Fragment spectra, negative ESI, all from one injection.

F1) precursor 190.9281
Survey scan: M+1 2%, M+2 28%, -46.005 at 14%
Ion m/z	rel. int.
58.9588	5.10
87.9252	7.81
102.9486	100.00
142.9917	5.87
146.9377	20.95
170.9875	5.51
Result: Likely inorganic or metal-containing ion. Confidence 0.80. Retention time: 1.1 min. Energy setting: 30.

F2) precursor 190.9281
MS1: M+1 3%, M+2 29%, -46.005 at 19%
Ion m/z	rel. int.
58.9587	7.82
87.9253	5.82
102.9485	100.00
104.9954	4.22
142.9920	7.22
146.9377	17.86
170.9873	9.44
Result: Likely inorganic or metal-containing ion. Confidence 0.80. Retention time: 1.2 min. Energy setting: 30.

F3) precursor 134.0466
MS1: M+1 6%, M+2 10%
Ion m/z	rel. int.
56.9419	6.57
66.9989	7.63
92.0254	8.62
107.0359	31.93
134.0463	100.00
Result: Likely Adenine, Nc1nc[nH]c2ncnc1-2 (C5H5N5, [M-H]-). Confidence 0.87. Retention time: 1.2 min. Energy setting: 30.
Annotated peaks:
92.0254 = C4H2N3- (CH2N2 lost)
107.0359 = C4H3N4- (HCN lost)
134.0463 = precursor
Ranked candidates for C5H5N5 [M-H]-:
Adenine, Nc1nc[nH]c2ncnc1-2 87%
1H-Pyrazolo[3,4-d]pyrimidin-4-amine, Nc1ncnc2[nH]ncc12 3%
not listed 10%

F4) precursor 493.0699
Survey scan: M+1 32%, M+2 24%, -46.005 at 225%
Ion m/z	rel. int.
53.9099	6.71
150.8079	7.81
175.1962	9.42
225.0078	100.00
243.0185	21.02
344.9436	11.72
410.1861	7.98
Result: Formula candidates: C18H23O12P2-, score 0.16. Retention time: 1.2 min. Energy setting: 30.

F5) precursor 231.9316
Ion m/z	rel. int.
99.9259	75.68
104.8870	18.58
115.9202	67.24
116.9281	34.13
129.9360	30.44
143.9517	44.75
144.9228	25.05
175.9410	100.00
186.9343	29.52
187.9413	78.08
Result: Likely inorganic or metal-containing ion. Confidence 0.80. Retention time: 1.1 min. Energy setting: 30.

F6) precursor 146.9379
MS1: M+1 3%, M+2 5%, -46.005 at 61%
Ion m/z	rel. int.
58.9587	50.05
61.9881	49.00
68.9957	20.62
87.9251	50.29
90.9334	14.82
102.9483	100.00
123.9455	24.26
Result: Likely inorganic or metal-containing ion. Confidence 0.80. Retention time: 1.1 min. Energy setting: 30.

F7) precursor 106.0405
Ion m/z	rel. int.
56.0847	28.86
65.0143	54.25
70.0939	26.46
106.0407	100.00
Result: Tentative composition C5H4N3-. Retention time: 1.1 min. Energy setting: 30.

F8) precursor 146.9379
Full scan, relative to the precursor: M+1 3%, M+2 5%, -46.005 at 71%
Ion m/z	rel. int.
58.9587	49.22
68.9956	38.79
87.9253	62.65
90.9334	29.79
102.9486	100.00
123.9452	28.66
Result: Probably not a sample metabolite as such: iron adduct ion, FeC2H3O4-. Confidence 0.96. Retention time: 1.2 min. Energy setting: 30.

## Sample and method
Mass spectrometer: Thermo Q Exactive HF hybrid Orbitrap
Run type: pooled QC
Sample: material: HEK cells; chromatography: HILIC; XBridge BEH Amide (100 x 2.1mm,2.5um)
Title: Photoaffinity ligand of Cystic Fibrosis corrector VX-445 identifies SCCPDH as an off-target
